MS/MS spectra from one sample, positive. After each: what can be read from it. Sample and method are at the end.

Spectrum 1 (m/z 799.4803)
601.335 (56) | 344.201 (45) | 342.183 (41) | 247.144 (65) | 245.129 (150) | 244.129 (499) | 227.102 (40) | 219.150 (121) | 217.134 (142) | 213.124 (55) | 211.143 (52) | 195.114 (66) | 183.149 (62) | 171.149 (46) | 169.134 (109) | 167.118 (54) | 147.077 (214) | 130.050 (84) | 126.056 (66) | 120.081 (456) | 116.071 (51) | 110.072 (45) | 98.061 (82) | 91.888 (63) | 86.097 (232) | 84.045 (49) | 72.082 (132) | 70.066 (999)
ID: By mass alone: 169.134 C9H17N2O+, 147.077 C5H11N2O3+, 130.050 C5H8NO3+, 126.056 C6H8NO2+, 120.081 C8H10N+, 116.071 C5H10NO2+, 86.097 C5H12N+, 70.066 C4H8N+. No confident formula. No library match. Retention time: 5.8 min.

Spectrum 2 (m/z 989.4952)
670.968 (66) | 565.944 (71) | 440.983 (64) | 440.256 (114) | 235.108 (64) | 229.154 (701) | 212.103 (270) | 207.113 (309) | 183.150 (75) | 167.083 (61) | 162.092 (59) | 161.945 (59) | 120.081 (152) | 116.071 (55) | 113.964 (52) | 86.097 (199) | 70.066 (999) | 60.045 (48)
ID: Ion formula probably C45H69N10O15+. Retention time: 5.9 min.
Peak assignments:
- m/z 60.045 C2H6NO+
- m/z 70.066 C4H8N+
- m/z 86.097 C5H12N+
- m/z 116.071 C5H10NO2+
- m/z 120.081 C8H10N+
- m/z 162.092 C10H12NO+
- m/z 167.083 C8H11N2O2+
- m/z 183.150 C10H19N2O+
- m/z 207.113 C11H15N2O2+
- m/z 212.103 C9H14N3O3+
- m/z 229.154 C11H21N2O3+
- m/z 235.108 C12H15N2O3+

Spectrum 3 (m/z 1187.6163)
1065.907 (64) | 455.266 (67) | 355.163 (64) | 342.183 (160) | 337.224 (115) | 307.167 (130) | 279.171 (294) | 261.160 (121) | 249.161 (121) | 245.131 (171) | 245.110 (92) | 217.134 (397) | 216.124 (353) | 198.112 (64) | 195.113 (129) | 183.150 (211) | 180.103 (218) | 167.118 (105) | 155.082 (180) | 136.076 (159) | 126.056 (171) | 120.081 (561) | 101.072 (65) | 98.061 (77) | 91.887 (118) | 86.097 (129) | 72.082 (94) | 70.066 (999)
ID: By mass alone: 167.118 C9H15N2O+, 155.082 C7H11N2O2+, 136.076 C8H10NO+, 126.056 C6H8NO2+, 120.081 C8H10N+, 98.061 C5H8NO+, 86.097 C5H12N+, 70.066 C4H8N+. No confident formula. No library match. Retention time: 5.9 min.

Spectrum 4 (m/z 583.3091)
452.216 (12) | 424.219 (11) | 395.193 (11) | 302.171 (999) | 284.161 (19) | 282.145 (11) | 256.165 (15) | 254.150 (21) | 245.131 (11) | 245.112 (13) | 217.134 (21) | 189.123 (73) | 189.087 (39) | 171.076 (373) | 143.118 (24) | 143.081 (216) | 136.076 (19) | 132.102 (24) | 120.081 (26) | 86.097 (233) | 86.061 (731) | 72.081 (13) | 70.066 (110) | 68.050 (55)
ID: Ion formula probably C26H43N6O9+. Retention time: 6.0 min.
Peak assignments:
- m/z 68.050 C4H6N+
- m/z 70.066 C4H8N+
- m/z 86.061 C4H8NO+
- m/z 86.097 C5H12N+
- m/z 143.081 C6H11N2O2+
- m/z 171.076 C7H11N2O3+
- m/z 189.123 C8H17N2O3+
- m/z 302.171 C13H24N3O5+

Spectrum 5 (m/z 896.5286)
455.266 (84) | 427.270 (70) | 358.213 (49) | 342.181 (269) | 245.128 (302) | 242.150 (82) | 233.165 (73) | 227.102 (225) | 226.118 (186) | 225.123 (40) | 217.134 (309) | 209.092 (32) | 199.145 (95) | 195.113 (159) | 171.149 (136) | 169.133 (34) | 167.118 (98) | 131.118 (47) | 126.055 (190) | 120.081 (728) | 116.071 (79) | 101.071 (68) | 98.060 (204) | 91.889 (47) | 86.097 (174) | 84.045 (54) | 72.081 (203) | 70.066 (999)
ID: Ion formula probably C45H70N9O10+. Likely class: Carboxylic acids and derivatives. Retention time: 6.0 min.
Peak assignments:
- m/z 70.066 C4H8N+
- m/z 72.081 C4H10N+
- m/z 84.045 C4H6NO+
- m/z 86.097 C5H12N+
- m/z 98.060 C5H8NO+
- m/z 101.071 C4H9N2O+
- m/z 116.071 C5H10NO2+
- m/z 120.081 C8H10N+
- m/z 126.055 C6H8NO2+
- m/z 131.118 C6H15N2O+
- m/z 167.118 C9H15N2O+
- m/z 171.149 C9H19N2O+
- m/z 195.113 C10H15N2O2+
- m/z 199.145 C10H19N2O2+
- m/z 217.134 C13H17N2O+
- m/z 225.123 C11H17N2O3+
- m/z 226.118 C10H16N3O3+
- m/z 227.102 C10H15N2O4+
- m/z 233.165 C14H21N2O+
- m/z 242.150 C11H20N3O3+
- m/z 245.128 C14H17N2O2+
- m/z 342.181 C19H24N3O3+
- m/z 358.213 C20H28N3O3+

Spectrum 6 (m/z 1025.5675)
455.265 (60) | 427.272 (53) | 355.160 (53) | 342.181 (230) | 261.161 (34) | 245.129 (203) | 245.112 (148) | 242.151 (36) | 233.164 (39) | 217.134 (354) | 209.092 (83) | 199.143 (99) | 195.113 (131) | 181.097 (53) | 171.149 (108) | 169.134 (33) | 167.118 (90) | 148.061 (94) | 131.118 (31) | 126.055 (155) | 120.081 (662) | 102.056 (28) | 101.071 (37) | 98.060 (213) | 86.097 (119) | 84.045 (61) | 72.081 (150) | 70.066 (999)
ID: Ion formula probably C50H77N10O13+. Retention time: 6.0 min.
Peak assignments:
- m/z 70.066 C4H8N+
- m/z 72.081 C4H10N+
- m/z 84.045 C4H6NO+
- m/z 86.097 C5H12N+
- m/z 98.060 C5H8NO+
- m/z 120.081 C8H10N+
- m/z 126.055 C6H8NO2+
- m/z 148.061 C5H10NO4+
- m/z 167.118 C9H15N2O+
- m/z 171.149 C9H19N2O+
- m/z 181.097 C9H13N2O2+
- m/z 195.113 C10H15N2O2+
- m/z 209.092 C10H13N2O3+
- m/z 217.134 C13H17N2O+
- m/z 245.129 C14H17N2O2+
- m/z 342.181 C19H24N3O3+
- m/z 427.272 C24H35N4O3+

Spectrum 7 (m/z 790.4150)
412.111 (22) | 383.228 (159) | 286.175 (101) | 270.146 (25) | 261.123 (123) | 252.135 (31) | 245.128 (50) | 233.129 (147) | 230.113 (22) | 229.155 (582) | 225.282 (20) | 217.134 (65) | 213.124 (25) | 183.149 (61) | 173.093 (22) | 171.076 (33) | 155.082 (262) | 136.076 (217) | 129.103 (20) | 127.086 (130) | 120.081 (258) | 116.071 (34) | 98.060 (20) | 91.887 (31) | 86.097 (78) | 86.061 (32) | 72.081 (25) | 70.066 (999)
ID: [M+H]+ of C41H55N7O9; a weak lead is CCC(C)C(NC(=O)C1CCCN1C(=O)CNC(=O)C1CCCN1C(=O)C(Cc1ccccc1)NC(=O)C1CCCN1C(=O)C(N)Cc1ccc(O)cc1)C(=O)O or something close to it. Retention time: 6.0 min.
Peak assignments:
- m/z 70.066 C4H8N+
- m/z 86.097 C5H12N+
- m/z 120.081 C8H10N+
- m/z 127.086 C6H11N2O+
- m/z 136.076 C8H10NO+
- m/z 155.082 C7H11N2O2+
- m/z 183.149 C10H19N2O+
- m/z 217.134 C13H17N2O+
- m/z 229.155 C11H21N2O3+
- m/z 233.129 C13H17N2O2+
- m/z 245.128 C14H17N2O2+
- m/z 261.123 C14H17N2O3+
- m/z 286.175 C13H24N3O4+
Ranked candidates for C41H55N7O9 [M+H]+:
- 70% CCC(C)C(NC(=O)C1CCCN1C(=O)CNC(=O)C1CCCN1C(=O)C(Cc1ccccc1)NC(=O)C1CCCN1C(=O)C(N)Cc1ccc(O)cc1)C(=O)O
- 3% CC(C)CC(NC(=O)C1CCCN1C(=O)CNC(=O)C1CCCN1C(=O)C(Cc1ccccc1)NC(=O)C1CCCN1C(=O)C(N)Cc1ccc(O)cc1)C(=O)O (in silico)
- 27% not listed

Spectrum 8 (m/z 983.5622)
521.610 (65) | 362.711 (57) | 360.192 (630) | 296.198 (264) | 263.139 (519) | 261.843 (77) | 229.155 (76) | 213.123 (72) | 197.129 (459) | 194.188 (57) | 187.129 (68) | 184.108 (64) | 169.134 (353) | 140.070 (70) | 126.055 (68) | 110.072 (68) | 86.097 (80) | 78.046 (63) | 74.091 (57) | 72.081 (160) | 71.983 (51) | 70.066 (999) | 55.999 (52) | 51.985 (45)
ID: By mass alone: 169.134 C9H17N2O+, 126.055 C6H8NO2+, 86.097 C5H12N+, 72.081 C4H10N+, 70.066 C4H8N+. No confident formula. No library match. Retention time: 6.1 min.

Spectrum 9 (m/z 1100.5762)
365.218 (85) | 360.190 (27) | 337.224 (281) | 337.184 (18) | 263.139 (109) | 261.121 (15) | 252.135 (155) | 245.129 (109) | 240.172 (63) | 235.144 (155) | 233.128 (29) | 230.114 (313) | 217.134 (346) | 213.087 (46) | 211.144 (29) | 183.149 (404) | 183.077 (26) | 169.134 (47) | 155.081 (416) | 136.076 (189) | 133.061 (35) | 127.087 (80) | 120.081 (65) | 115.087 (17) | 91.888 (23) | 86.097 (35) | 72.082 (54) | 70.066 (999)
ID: [M+H]+ of C55H77N11O13; a weak lead is CCC(C)C(NC(=O)C1CCCN1C(=O)CNC(=O)C1CCCN1C(=O)C(Cc1ccccc1)NC(=O)C1CCCN1C(=O)C(Cc1ccc(O)cc1)NC(=O)C(N)C(C)C)C(=O)N1CCCC1C(=O)NC(CC(N)=O)C(=O)O or something close to it. Retention time: 6.1 min.
Peak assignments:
- m/z 70.066 C4H8N+
- m/z 72.082 C4H10N+
- m/z 120.081 C8H10N+
- m/z 127.087 C6H11N2O+
- m/z 136.076 C8H10NO+
- m/z 155.081 C7H11N2O2+
- m/z 169.134 C9H17N2O+
- m/z 183.149 C10H19N2O+
- m/z 213.087 C9H13N2O4+
- m/z 217.134 C13H17N2O+
- m/z 230.114 C9H16N3O4+
- m/z 235.144 C13H19N2O2+
- m/z 245.129 C14H17N2O2+
- m/z 252.135 C12H18N3O3+
- m/z 263.139 C14H19N2O3+
Ranked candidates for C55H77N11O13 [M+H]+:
- 56% CCC(C)C(NC(=O)C1CCCN1C(=O)CNC(=O)C1CCCN1C(=O)C(Cc1ccccc1)NC(=O)C1CCCN1C(=O)C(Cc1ccc(O)cc1)NC(=O)C(N)C(C)C)C(=O)N1CCCC1C(=O)NC(CC(N)=O)C(=O)O
- 44% not listed

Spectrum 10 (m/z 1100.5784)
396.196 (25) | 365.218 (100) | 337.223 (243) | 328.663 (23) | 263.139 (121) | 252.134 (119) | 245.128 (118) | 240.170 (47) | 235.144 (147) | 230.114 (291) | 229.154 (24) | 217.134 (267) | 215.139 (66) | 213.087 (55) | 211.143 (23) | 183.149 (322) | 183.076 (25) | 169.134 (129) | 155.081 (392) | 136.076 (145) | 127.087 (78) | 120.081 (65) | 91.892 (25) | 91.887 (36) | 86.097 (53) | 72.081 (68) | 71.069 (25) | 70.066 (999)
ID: [M+H]+ of C55H77N11O13; a weak lead is CCC(C)C(NC(=O)C1CCCN1C(=O)CNC(=O)C1CCCN1C(=O)C(Cc1ccccc1)NC(=O)C1CCCN1C(=O)C(Cc1ccc(O)cc1)NC(=O)C(N)C(C)C)C(=O)N1CCCC1C(=O)NC(CC(N)=O)C(=O)O or something close to it. Retention time: 6.1 min.
Peak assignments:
- m/z 70.066 C4H8N+
- m/z 72.081 C4H10N+
- m/z 86.097 C5H12N+
- m/z 120.081 C8H10N+
- m/z 127.087 C6H11N2O+
- m/z 136.076 C8H10NO+
- m/z 155.081 C7H11N2O2+
- m/z 169.134 C9H17N2O+
- m/z 183.149 C10H19N2O+
- m/z 213.087 C9H13N2O4+
- m/z 215.139 C10H19N2O3+
- m/z 217.134 C13H17N2O+
- m/z 230.114 C9H16N3O4+
- m/z 235.144 C13H19N2O2+
- m/z 240.170 C12H22N3O2+
- m/z 245.128 C14H17N2O2+
- m/z 252.134 C12H18N3O3+
- m/z 263.139 C14H19N2O3+
Ranked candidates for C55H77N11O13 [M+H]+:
- 55% CCC(C)C(NC(=O)C1CCCN1C(=O)CNC(=O)C1CCCN1C(=O)C(Cc1ccccc1)NC(=O)C1CCCN1C(=O)C(Cc1ccc(O)cc1)NC(=O)C(N)C(C)C)C(=O)N1CCCC1C(=O)NC(CC(N)=O)C(=O)O
- 45% not listed

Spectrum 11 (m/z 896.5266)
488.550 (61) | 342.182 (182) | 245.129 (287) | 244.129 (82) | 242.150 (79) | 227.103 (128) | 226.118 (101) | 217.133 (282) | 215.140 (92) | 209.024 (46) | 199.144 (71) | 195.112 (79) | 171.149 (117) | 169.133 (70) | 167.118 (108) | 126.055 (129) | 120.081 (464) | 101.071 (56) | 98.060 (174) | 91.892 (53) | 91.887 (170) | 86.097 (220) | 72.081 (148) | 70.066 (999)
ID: C45H70N9O10+; most likely C45H69N9O10 as [M+H]+. No structure assigned. Retention time: 6.1 min.
Peak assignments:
- m/z 70.066 C4H8N+
- m/z 72.081 C4H10N+
- m/z 86.097 C5H12N+
- m/z 98.060 C5H8NO+
- m/z 101.071 C4H9N2O+
- m/z 120.081 C8H10N+
- m/z 126.055 C6H8NO2+
- m/z 167.118 C9H15N2O+
- m/z 169.133 C9H17N2O+
- m/z 171.149 C9H19N2O+
- m/z 195.112 C10H15N2O2+
- m/z 199.144 C10H19N2O2+
- m/z 215.140 C10H19N2O3+
- m/z 217.133 C13H17N2O+
- m/z 226.118 C10H16N3O3+
- m/z 227.103 C10H15N2O4+
- m/z 242.150 C11H20N3O3+
- m/z 244.129 C10H18N3O4+
- m/z 245.129 C14H17N2O2+
- m/z 342.182 C19H24N3O3+

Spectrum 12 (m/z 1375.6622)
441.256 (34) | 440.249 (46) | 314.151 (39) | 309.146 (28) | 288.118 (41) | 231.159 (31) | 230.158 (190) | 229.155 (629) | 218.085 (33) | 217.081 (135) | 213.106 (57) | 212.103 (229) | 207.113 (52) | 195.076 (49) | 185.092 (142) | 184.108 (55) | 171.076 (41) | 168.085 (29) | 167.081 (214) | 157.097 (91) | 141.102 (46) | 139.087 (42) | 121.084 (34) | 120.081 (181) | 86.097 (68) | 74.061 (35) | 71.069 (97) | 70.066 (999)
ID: By mass alone: 167.081 C8H11N2O2+, 157.097 C7H13N2O2+, 120.081 C8H10N+, 86.097 C5H12N+, 70.066 C4H8N+. No confident formula. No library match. Retention time: 6.1 min.

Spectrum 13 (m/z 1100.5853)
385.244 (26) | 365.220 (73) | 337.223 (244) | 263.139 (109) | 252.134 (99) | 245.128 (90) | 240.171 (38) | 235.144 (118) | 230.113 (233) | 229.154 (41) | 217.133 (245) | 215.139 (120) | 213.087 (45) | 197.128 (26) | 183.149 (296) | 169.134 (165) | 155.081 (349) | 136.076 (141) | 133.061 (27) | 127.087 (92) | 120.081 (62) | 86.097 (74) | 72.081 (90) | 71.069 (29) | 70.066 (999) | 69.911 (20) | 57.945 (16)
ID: By mass alone: 169.134 C9H17N2O+, 136.076 C8H10NO+, 127.087 C6H11N2O+, 120.081 C8H10N+, 86.097 C5H12N+, 72.081 C4H10N+, 70.066 C4H8N+. No confident formula. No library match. Retention time: 6.1 min.

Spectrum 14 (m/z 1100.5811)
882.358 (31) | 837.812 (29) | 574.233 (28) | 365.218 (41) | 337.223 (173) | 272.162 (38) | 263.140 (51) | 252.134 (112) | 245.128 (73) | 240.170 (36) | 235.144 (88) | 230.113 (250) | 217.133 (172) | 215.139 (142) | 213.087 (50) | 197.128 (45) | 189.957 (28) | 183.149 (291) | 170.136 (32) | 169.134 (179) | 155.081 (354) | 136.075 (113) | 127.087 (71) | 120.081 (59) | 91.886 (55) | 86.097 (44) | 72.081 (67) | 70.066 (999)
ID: [M+H]+ of C55H77N11O13; a weak lead is CCC(C)C(NC(=O)C1CCCN1C(=O)CNC(=O)C1CCCN1C(=O)C(Cc1ccccc1)NC(=O)C1CCCN1C(=O)C(Cc1ccc(O)cc1)NC(=O)C(N)C(C)C)C(=O)N1CCCC1C(=O)NC(CC(N)=O)C(=O)O or something close to it. Likely class: Carboxylic acids and derivatives. Retention time: 6.2 min.
Peak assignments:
- m/z 70.066 C4H8N+
- m/z 72.081 C4H10N+
- m/z 86.097 C5H12N+
- m/z 120.081 C8H10N+
- m/z 127.087 C6H11N2O+
- m/z 136.075 C8H10NO+
- m/z 155.081 C7H11N2O2+
- m/z 169.134 C9H17N2O+
- m/z 183.149 C10H19N2O+
- m/z 197.128 C10H17N2O2+
- m/z 213.087 C9H13N2O4+
- m/z 215.139 C10H19N2O3+
- m/z 217.133 C13H17N2O+
- m/z 230.113 C9H16N3O4+
- m/z 235.144 C13H19N2O2+
- m/z 245.128 C14H17N2O2+
- m/z 252.134 C12H18N3O3+
- m/z 263.140 C14H19N2O3+
Ranked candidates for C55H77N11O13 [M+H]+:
- 55% CCC(C)C(NC(=O)C1CCCN1C(=O)CNC(=O)C1CCCN1C(=O)C(Cc1ccccc1)NC(=O)C1CCCN1C(=O)C(Cc1ccc(O)cc1)NC(=O)C(N)C(C)C)C(=O)N1CCCC1C(=O)NC(CC(N)=O)C(=O)O
- 45% not listed

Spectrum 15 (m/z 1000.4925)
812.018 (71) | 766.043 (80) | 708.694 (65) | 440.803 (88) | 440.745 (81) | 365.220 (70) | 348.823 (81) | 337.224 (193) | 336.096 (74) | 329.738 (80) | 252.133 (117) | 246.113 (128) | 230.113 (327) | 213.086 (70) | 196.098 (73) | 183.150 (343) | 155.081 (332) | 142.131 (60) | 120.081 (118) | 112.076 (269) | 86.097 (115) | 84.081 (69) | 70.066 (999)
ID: By mass alone: 120.081 C8H10N+, 112.076 C6H10NO+, 86.097 C5H12N+, 84.081 C5H10N+, 70.066 C4H8N+. No confident formula. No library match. Retention time: 6.2 min.

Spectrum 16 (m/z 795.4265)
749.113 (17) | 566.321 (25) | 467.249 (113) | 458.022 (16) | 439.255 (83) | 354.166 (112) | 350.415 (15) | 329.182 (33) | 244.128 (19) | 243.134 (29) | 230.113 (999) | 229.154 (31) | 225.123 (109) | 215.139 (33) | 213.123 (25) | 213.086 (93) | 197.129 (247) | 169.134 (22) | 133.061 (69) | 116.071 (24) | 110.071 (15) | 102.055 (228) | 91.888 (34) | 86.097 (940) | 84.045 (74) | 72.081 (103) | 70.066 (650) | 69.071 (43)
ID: C36H59N8O12+; most likely C36H58N8O12 as [M+H]+. No structure assigned. Retention time: 6.2 min.
Peak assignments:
- m/z 69.071 C5H9+
- m/z 70.066 C4H8N+
- m/z 72.081 C4H10N+
- m/z 84.045 C4H6NO+
- m/z 86.097 C5H12N+
- m/z 102.055 C4H8NO2+
- m/z 133.061 C4H9N2O3+
- m/z 197.129 C10H17N2O2+
- m/z 213.086 C9H13N2O4+
- m/z 225.123 C11H17N2O3+
- m/z 230.113 C9H16N3O4+

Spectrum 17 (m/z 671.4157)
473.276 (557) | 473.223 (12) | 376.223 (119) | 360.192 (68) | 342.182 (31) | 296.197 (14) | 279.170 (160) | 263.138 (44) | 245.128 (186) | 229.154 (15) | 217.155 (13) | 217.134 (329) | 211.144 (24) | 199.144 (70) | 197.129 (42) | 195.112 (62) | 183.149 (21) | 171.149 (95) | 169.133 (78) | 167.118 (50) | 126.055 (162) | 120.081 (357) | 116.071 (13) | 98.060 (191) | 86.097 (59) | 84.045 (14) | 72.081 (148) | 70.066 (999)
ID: [M+H]+ of C35H54N6O7; a weak lead is CC(C)CC(NC(=O)C(Cc1ccccc1)NC(=O)C1CCCN1C(=O)C1CCCN1C(=O)C(NC(=O)C(N)C(C)C)C(C)C)C(=O)O or something close to it. Retention time: 6.2 min.
Peak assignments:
- m/z 70.066 C4H8N+
- m/z 72.081 C4H10N+
- m/z 86.097 C5H12N+
- m/z 98.060 C5H8NO+
- m/z 120.081 C8H10N+
- m/z 126.055 C6H8NO2+
- m/z 167.118 C9H15N2O+
- m/z 169.133 C9H17N2O+
- m/z 171.149 C9H19N2O+
- m/z 195.112 C10H15N2O2+
- m/z 197.129 C10H17N2O2+
- m/z 199.144 C10H19N2O2+
- m/z 217.134 C13H17N2O+
- m/z 245.128 C14H17N2O2+
- m/z 279.170 C15H23N2O3+
- m/z 360.192 C19H26N3O4+
- m/z 376.223 C20H30N3O4+
- m/z 473.276 C25H37N4O5+ (loss of C10H18N2O2)
Ranked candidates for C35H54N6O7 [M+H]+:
- 61% CC(C)CC(NC(=O)C(Cc1ccccc1)NC(=O)C1CCCN1C(=O)C1CCCN1C(=O)C(NC(=O)C(N)C(C)C)C(C)C)C(=O)O
- 4% CCC(C)C(NC(=O)C(Cc1ccccc1)NC(=O)C1CCCN1C(=O)C1CCCN1C(=O)C(NC(=O)C(N)C(C)C)C(C)C)C(=O)O (in silico)
- 35% not listed

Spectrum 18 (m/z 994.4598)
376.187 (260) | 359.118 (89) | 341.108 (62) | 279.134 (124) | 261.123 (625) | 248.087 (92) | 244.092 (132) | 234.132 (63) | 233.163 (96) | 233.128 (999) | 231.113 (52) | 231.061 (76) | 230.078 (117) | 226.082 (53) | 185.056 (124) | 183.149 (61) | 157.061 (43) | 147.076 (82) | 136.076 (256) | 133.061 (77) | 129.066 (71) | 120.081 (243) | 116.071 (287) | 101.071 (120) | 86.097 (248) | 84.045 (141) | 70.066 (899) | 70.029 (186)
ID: By mass alone: 147.076 C5H11N2O3+, 136.076 C8H10NO+, 129.066 C5H9N2O2+, 120.081 C8H10N+, 116.071 C5H10NO2+, 101.071 C4H9N2O+, 86.097 C5H12N+, 84.045 C4H6NO+, 70.066 C4H8N+, 70.029 C3H4NO+. No confident formula. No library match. Retention time: 6.2 min.

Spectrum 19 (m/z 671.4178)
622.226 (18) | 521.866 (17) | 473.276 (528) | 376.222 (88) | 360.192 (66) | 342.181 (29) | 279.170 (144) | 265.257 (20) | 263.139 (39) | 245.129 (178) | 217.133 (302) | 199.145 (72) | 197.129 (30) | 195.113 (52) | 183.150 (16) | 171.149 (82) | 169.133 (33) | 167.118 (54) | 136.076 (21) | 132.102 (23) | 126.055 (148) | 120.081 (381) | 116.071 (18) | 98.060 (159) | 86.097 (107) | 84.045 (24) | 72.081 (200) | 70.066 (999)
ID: By mass alone: 171.149 C9H19N2O+, 167.118 C9H15N2O+, 126.055 C6H8NO2+, 120.081 C8H10N+, 98.060 C5H8NO+, 86.097 C5H12N+, 72.081 C4H10N+, 70.066 C4H8N+. No confident formula. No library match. Retention time: 6.3 min.

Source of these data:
The study covers: Bacteroides thetaiotaomicron VPI-5482, Bacteroides vulgatus ATCC 8482, Akkermansia muciniphila ATCC BAA-835
Instrument: Q Exactive
Method: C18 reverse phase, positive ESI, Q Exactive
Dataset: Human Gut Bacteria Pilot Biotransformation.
